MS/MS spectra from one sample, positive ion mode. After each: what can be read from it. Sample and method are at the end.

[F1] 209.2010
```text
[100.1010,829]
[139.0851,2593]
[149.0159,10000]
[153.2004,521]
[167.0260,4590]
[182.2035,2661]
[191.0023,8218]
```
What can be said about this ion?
Likely siloxane background ion. This scan alone may not settle the call. Confidence 0.86. RT = 31.0 min

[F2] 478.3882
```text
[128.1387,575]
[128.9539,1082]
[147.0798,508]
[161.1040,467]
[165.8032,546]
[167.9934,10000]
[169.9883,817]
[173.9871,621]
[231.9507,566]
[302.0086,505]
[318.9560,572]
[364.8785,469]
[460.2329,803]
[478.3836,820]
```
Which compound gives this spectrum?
Ion formula probably C29H52NO4+. This scan alone may not settle the call. Some main peaks are unassigned, so the spectrum may be mixed. RT = 31.0 min

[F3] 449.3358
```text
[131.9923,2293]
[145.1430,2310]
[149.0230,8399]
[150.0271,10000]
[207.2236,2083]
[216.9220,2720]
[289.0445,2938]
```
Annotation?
Ion formula probably C26H45N2O4+. This scan alone may not settle the call. RT = 31.1 min

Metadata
Organism: Homo sapiens
Preparation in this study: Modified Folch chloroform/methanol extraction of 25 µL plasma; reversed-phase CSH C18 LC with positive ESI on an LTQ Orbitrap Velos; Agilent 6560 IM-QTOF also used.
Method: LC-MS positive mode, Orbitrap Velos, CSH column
Material: plasma
Extract: modified Folch chloroform/methanol
Data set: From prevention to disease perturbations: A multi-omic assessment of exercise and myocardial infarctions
